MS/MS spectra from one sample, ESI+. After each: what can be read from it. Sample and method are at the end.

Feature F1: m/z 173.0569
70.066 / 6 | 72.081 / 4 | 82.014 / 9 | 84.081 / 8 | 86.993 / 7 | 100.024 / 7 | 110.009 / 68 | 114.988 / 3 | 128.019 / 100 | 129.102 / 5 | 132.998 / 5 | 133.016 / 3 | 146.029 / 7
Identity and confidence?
Fragments with one fitting formula: 70.066 C4H8N+. tR 1.2 min.

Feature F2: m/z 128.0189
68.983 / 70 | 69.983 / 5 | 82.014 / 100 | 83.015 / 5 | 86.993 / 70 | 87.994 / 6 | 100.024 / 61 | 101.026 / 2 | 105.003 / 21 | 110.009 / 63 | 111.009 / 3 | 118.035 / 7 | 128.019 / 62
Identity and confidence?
Reads as magnesium adduct ion (MgC3H6NO3+). (p = 0.56). tR 1.2 min.

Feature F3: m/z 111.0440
55.018 / 8 (C3H3O+ (loss of C3H4O)) | 55.055 / 43 (C4H7+ (loss of C2O2)) | 56.965 / 23 | 65.039 / 7 (C5H5+ (loss of CH2O2)) | 67.055 / 5 (C5H7+ (loss of CO2)) | 69.034 / 39 (C4H5O+ (loss of C2H2O)) | 69.071 / 39 | 70.066 / 6 | 79.018 / 7 (C5H3O+ (loss of CH4O)) | 82.053 / 4 | 83.050 / 100 (C5H7O+ (loss of CO)) | 93.070 / 6 | 95.024 / 5 | 111.044 / 46 (precursor)
Identity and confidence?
Ion C6H7O2+, likely [M+H]+ of C6H6O2; structure open. (p = 0.73). tR 1.5 min.

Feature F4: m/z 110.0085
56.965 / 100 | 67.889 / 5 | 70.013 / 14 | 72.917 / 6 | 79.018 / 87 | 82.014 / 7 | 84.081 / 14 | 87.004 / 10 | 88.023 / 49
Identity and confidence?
Unknown. tR 1.2 min.

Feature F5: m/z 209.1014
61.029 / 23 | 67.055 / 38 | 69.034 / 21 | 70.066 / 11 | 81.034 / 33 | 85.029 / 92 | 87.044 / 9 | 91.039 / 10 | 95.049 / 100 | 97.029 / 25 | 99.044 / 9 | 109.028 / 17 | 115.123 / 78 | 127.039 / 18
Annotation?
Fragments with one fitting formula: 95.049 C6H7O+, 91.039 C3H7O3+, 87.044 C4H7O2+, 81.034 C5H5O+, 70.066 C4H8N+, 69.034 C4H5O+, 67.055 C5H7+. tR 1.7 min.

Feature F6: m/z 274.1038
70.066 / 10 (C4H8N+) | 84.045 / 3 | 85.029 / 7 (C4H5O2+) | 116.071 / 7 (C5H10NO2+) | 118.086 / 6 (C5H12NO2+) | 140.068 / 4 | 143.018 / 3 | 156.042 / 9 (C8H7NNaO+) | 158.092 / 4 | 175.119 / 3 | 187.036 / 100 (C9H8NaO3+ (loss of C4H9NO)) | 256.128 / 7 | 265.076 / 10 | 274.104 / 44 (precursor)
What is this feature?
Tentative composition C13H17NNaO4+. A better scan would help confirm this. (p = 0.72). tR 1.4 min.
Chance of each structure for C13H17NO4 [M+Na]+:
  2-hydroxy-3-methoxy-5-(morpholin-4-ylmethyl)benzaldehyde, COc1cc(CN2CCOCC2)cc(C=O)c1O, p=0.12
  other, p=0.88

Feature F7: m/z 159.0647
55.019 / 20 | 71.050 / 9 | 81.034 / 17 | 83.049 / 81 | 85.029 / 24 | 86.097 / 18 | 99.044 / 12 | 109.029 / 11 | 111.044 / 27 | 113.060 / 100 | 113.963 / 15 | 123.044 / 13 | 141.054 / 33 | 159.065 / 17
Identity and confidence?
Mass differences fit H2O to 141.054, 2 H2O to 123.044, CH2O2 to 113.060, C2H4O2 to 99.044. Fragments with one fitting formula: 141.054 C7H9O3+, 113.060 C6H9O2+, 111.044 C6H7O2+, 99.044 C5H7O2+, 85.029 C4H5O2+, 83.049 C5H7O+, 81.034 C5H5O+, 71.050 C4H7O+. tR 1.6 min.

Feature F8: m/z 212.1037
60.081 / 14 (C3H10N+ protonated trimethylamine) | 70.065 / 3 (C4H8N+) | 81.034 / 2 | 86.097 / 51 (C5H12N+) | 96.044 / 4 (C5H6NO+) | 125.000 / 58 (C2H6O4P+ (loss of C5H13N)) | 153.031 / 23 (C4H10O4P+ (loss of C3H9N)) | 184.073 / 22 (C5H15NO4P+ phosphocholine head group) | 212.104 / 100 (precursor)
Identity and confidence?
Likely 2-[ethoxy(hydroxy)phosphoryl]oxyethyl-trimethylazanium, CCOP(=O)(O)OCC[N+](C)(C)C (C7H19NO4P, [M]+). (p = 0.79). tR 1.6 min.
Chance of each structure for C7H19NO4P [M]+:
  2-[ethoxy(hydroxy)phosphoryl]oxyethyl-trimethylazanium, CCOP(=O)(O)OCC[N+](C)(C)C, p=0.79
  other, p=0.21

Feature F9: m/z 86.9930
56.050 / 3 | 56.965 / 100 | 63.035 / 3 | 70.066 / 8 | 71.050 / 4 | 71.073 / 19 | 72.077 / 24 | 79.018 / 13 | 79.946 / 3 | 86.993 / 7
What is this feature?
Likely inorganic or metal-containing ion. (p = 0.80). tR 1.3 min.

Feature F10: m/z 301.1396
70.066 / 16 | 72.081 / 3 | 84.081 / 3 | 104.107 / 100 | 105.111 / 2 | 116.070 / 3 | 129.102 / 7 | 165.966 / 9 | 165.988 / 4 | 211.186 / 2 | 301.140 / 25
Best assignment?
Formula candidates: C14H17N6O2+ (score 0.23, explains 64%); C13H21N2O6+ (score 0.08, explains 68%). Fragments with one fitting formula: 129.102 C6H13N2O+, 104.107 C5H14NO+, 70.066 C4H8N+. Possible markers: 104.107 (choline), 70.066 (proline immonium). tR 1.3 min.

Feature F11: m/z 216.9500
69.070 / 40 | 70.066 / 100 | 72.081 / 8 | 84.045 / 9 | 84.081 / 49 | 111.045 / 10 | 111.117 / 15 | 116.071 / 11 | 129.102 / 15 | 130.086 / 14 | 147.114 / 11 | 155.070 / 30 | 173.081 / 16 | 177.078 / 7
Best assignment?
Unknown. tR 1.3 min.

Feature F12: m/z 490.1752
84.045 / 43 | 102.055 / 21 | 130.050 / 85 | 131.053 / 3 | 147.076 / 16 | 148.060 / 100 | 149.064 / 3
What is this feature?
Reads as magnesium adduct ion (MgC17H30N4O11+). (p = 0.56). tR 1.4 min.

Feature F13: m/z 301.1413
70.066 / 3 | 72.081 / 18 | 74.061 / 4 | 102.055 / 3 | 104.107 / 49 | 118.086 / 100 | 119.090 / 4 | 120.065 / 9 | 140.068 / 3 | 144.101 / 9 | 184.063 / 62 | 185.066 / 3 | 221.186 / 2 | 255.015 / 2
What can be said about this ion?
Tentative composition C16H22NaO4+. A better scan would help confirm this. Much of the strong signal is not assigned to this ion. tR 1.5 min.

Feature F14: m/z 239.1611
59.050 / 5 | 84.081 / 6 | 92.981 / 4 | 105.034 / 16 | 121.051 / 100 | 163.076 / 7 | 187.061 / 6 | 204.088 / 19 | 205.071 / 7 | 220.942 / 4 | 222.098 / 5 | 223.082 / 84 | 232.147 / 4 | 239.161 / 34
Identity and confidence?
Tentative composition C12H24NaO3+. This spectrum alone may not be enough to confirm it. Much of the strong signal is not assigned to this ion. tR 1.3 min.

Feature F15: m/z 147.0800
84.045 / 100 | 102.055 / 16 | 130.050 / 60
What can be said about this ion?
No annotation. tR 1.5 min.

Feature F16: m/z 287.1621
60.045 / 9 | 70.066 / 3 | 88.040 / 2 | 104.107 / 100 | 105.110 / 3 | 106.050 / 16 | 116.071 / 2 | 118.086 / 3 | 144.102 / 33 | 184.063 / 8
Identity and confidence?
Fragments with one fitting formula: 106.050 C3H8NO3+, 104.107 C5H14NO+. Possible markers: 104.107 (choline). tR 1.5 min.

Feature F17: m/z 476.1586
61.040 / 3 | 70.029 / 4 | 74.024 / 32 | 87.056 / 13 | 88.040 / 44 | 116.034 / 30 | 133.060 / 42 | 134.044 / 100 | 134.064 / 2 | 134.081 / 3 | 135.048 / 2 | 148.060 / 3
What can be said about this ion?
Formula candidates: C29H22N3O4+ (score 0.46, explains 94%); C21H26N5O6S+ (score 0.08, explains 97%). Fragments with one fitting formula: 116.034 C4H6NO3+, 88.040 C3H6NO2+, 87.056 C3H7N2O+, 74.024 C2H4NO2+. tR 1.5 min.

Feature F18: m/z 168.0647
67.054 / 10 (C5H7+) | 71.049 / 6 (C4H7O+ (loss of C4H3NO2)) | 89.060 / 8 | 96.044 / 7 (C5H6NO+ (loss of C3H4O2)) | 107.086 / 11 | 109.101 / 4 | 113.034 / 4 | 123.116 / 6 | 124.039 / 9 (C6H6NO2+ (loss of C2H4O)) | 138.054 / 3 (C7H8NO2+ (loss of CH2O)) | 150.055 / 29 (C8H8NO2+ (loss of H2O)) | 150.091 / 4 | 151.097 / 4 | 168.065 / 100 (precursor)
Which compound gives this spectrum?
Tentative composition C8H10NO3+. (p = 0.78). tR 1.6 min.

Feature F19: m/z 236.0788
60.045 / 5 (C2H6NO+) | 70.065 / 4 (C4H8N+) | 74.060 / 11 (C3H8NO+) | 84.081 / 3 | 86.097 / 7 (C5H12N+) | 148.060 / 4 | 149.011 / 87 (C5H6KN2O+ (loss of C4H9NO)) | 159.112 / 7 | 162.042 / 91 (C6H9KN3+ (loss of C3H6O2)) | 163.045 / 3 | 173.091 / 3 | 177.066 / 19 | 192.089 / 10 (C8H15KN3+ (loss of CO2)) | 236.079 / 100 (precursor)
What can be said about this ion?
[M+K]+ of C9H15N3O2; best candidate, uncertain: Hercynine, C[N+](C)(C)C(Cc1cnc[nH]1)C(=O)[O-]. Likely class: Carboxylic acids and derivatives. This ion alone may not settle the call. (p = 0.62). tR 1.4 min.

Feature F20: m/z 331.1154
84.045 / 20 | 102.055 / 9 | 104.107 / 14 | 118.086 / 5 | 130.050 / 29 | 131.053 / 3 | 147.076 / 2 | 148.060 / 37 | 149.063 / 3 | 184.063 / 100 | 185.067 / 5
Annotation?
Fragments with one fitting formula: 130.050 C5H8NO3+, 104.107 C5H14NO+, 102.055 C4H8NO2+, 84.045 C4H6NO+. Possible markers: 84.045 (glutamate or glutamine fragment). tR 1.5 min.

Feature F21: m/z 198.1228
60.081 / 31 (C3H10N+ protonated trimethylamine) | 95.061 / 100 (C5H7N2+) | 96.064 / 3 | 154.133 / 84 (C8H16N3+ (loss of CO2)) | 155.137 / 4 | 198.123 / 23 (precursor)
Best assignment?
Likely Hercynine, C[N+](C)(C)C(Cc1cnc[nH]1)C(=O)[O-] (C9H15N3O2, [M+H]+). (p = 0.70). tR 1.3 min.
Chance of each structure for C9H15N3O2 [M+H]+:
  Hercynine, C[N+](C)(C)C(Cc1cnc[nH]1)C(=O)[O-], p=0.70
  other, p=0.30

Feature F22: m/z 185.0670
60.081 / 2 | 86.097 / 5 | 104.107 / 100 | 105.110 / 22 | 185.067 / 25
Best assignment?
Likely choline sulfate, C[N+](C)(C)CCOS(=O)(=O)[O-] (C5H13NO4S, [M+H]+). Likely class: Organic sulfuric acids and derivatives. What was isolated is the M+1 isotope of that ion. (p = 0.74). tR 1.5 min.

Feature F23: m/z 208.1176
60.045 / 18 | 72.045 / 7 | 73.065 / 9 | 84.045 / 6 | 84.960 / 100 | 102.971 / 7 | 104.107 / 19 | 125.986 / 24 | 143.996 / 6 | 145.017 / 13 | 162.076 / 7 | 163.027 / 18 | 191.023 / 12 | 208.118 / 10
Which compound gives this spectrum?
Ion C8H18NO5+, likely [M+H]+ of C8H17NO5; structure open. Much of the strong signal is not assigned to this ion. tR 1.2 min.

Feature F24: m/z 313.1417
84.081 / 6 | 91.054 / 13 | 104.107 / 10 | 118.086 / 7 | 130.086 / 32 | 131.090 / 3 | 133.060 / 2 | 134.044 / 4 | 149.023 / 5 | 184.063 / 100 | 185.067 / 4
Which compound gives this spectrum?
Tentative composition C19H21O4+. A better scan would help confirm this. Much of the strong signal is not assigned to this ion. tR 1.5 min.

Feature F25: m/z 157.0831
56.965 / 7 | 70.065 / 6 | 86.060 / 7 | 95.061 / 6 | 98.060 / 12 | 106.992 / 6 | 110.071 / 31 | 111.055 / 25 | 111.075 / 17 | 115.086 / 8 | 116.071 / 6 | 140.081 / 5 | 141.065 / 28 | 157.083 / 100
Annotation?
Fragments with one fitting formula: 141.065 C6H9N2O2+, 140.081 C6H10N3O+, 116.071 C5H10NO2+, 115.086 C5H11N2O+, 111.055 C5H7N2O+, 110.071 C5H8N3+, 98.060 C5H8NO+, 95.061 C5H7N2+, 86.060 C4H8NO+. Possible markers: 110.071 (histidine immonium). tR 1.3 min.

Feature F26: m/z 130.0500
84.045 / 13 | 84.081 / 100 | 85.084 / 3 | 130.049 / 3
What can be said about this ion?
Ion formula C5H8NO3+; adduct and structure open. Much of the strong signal is not assigned to this ion. tR 1.5 min.

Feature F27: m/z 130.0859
84.045 / 17 (C4H6NO+ (loss of C2H6O)) | 84.081 / 100 (C5H10N+ (loss of CH2O2)) | 85.084 / 4 | 130.086 / 49 (precursor)
Best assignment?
[M+H]+ of C6H11NO2; best candidate, uncertain: Pipecolic acid, O=C(O)C1CCCCN1. Likely class: Carboxylic acids and derivatives. (p = 0.70). tR 1.6 min.
Chance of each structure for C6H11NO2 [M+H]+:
  Pipecolic acid, O=C(O)C1CCCCN1, p=0.70
  other, p=0.30

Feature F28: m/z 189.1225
70.066 / 8 (C4H8N+) | 72.081 / 18 (C4H10N+) | 84.081 / 53 (C5H10N+) | 85.065 / 8 (C5H9O+) | 86.097 / 100 (C5H12N+) | 100.076 / 9 (C5H10NO+ (loss of C3H7NO2)) | 126.091 / 28 (C7H12NO+ (loss of CH5NO2)) | 130.049 / 9 (C5H8NO3+ (loss of C3H9N)) | 130.086 / 11 (C6H12NO2+ (loss of C2H5NO)) | 132.102 / 46 (C6H14NO2+ (loss of C2H3NO)) | 143.117 / 44 (C7H15N2O+ (loss of CH2O2)) | 144.112 / 12 | 147.022 / 51 | 189.124 / 9 (precursor)
Annotation?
Tentatively Gly-Ile, CCC(C)C(NC(=O)CN)C(=O)O or a related isomer (C8H16N2O3, [M+H]+). Likely class: Carboxylic acids and derivatives. (p = 0.55). tR 1.6 min.
Chance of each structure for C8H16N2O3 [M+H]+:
  Gly-Ile, CCC(C)C(NC(=O)CN)C(=O)O, p=0.55
  Gly-Leu, CC(C)CC(NC(=O)CN)C(=O)O, p=0.06
  other, p=0.39

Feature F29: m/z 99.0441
53.039 / 2 | 55.055 / 3 | 56.965 / 16 | 69.034 / 100 (C4H5O+ (loss of CH2O)) | 70.013 / 3 | 71.050 / 14 (C4H7O+ (loss of CO)) | 79.018 / 7 | 79.055 / 2 | 81.070 / 14 | 83.086 / 7 | 88.023 / 3 | 99.044 / 32 (precursor)
What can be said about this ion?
Tentative composition C5H7O2+. Possibly formed in the source. (p = 0.62). tR 1.5 min.

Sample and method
The study covers: Bacteria, Fungi
Mass spectrometer: Q Exactive Plus
Material: building material coupon swab
Setting: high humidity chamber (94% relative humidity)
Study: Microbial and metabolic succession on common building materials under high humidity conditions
